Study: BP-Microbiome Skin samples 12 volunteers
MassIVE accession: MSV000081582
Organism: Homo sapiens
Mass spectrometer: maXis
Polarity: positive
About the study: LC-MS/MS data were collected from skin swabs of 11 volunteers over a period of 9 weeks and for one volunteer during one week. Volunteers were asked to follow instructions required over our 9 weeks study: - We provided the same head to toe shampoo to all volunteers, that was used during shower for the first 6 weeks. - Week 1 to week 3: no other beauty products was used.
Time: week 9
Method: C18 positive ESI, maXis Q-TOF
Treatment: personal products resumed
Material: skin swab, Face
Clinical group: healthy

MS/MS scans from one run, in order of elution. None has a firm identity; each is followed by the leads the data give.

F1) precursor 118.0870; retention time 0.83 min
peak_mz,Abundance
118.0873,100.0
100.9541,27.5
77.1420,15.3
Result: Ion formula C5H12NO2+; adduct and structure open. This scan alone may not settle the call.

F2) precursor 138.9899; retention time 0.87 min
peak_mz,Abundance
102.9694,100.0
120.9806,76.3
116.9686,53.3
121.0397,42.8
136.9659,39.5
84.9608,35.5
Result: Likely inorganic or metal-containing ion.

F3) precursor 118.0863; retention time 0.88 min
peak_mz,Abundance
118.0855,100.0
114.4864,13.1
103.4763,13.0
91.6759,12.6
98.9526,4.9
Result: Ion formula C5H12NO2+; adduct and structure open. This scan alone may not settle the call.

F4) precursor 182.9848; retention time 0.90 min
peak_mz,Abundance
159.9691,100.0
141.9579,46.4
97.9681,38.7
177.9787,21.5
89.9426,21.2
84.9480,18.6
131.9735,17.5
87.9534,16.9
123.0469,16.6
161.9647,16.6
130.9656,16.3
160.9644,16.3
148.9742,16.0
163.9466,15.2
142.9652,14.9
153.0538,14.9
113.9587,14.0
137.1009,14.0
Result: Likely inorganic or metal-containing ion. This scan alone may not settle the call.

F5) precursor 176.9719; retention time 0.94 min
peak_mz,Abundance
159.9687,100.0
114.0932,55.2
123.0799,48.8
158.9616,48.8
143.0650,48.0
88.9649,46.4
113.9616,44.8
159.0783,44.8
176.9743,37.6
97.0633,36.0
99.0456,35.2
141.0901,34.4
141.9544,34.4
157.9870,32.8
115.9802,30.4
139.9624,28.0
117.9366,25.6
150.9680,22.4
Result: Ion formula probably CH7O6P2+. Some main peaks are unassigned, so the spectrum may be mixed.

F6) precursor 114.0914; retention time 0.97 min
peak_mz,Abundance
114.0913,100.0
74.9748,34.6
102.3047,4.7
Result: Ion formula C6H12NO+; adduct and structure open. This scan alone may not settle the call.

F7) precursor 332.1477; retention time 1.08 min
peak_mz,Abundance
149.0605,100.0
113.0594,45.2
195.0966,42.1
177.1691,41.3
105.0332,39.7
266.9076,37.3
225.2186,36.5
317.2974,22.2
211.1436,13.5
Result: Ion formula C18H22NO5+; adduct and structure open. This scan alone may not settle the call.

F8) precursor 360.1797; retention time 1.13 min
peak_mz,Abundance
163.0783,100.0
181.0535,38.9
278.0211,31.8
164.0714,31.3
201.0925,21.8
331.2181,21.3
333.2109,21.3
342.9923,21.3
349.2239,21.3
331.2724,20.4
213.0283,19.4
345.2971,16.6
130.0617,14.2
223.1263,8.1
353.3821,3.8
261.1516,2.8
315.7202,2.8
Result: Ion formula probably C20H26NO5+. This scan alone may not settle the call. Some main peaks are unassigned, so the spectrum may be mixed.

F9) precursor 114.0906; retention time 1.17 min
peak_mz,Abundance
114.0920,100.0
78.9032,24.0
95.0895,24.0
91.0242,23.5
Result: Ion formula probably C6H12NO+. This scan alone may not settle the call.

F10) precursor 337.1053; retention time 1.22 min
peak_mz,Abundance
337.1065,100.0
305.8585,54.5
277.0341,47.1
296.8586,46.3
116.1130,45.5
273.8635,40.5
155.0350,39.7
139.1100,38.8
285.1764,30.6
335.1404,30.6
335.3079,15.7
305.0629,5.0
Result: Ion formula probably C18H18NaO5+. This ion alone may not settle the call. Some main peaks are unassigned, so the spectrum may be mixed.

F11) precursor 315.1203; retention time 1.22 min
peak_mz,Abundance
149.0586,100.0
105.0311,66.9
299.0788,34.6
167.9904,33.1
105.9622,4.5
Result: Ion C16H20NaO5+, likely [M+Na]+ of C16H20O5; structure open. Class: Benzene and substituted derivatives.
Ranked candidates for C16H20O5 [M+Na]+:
  0.47 2-[2-(2-prop-2-ynoxyethoxy)ethoxy]ethyl benzoate, C#CCOCCOCCOCCOC(=O)c1ccccc1
  0.53 not listed
Peak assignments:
  105.0311: C5H6NaO+

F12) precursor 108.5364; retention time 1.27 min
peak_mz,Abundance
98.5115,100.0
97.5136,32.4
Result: Likely inorganic or metal-containing ion. This scan alone may not settle the call.

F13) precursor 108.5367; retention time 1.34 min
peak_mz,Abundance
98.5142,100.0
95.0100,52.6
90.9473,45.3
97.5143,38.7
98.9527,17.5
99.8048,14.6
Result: Likely inorganic or metal-containing ion. This scan alone may not settle the call.

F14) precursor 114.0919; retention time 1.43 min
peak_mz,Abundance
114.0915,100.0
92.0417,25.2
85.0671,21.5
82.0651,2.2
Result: Ion formula C6H12NO+; adduct and structure open. This scan alone may not settle the call.

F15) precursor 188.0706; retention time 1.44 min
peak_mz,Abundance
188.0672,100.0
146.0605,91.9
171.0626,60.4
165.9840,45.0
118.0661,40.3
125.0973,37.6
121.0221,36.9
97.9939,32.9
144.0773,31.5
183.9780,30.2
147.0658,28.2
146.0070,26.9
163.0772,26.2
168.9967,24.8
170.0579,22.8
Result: Losses from the precursor: C2H2O to 146.0605. Small ions: 125.0973 C8H13O+, 118.0661 C8H8N+.
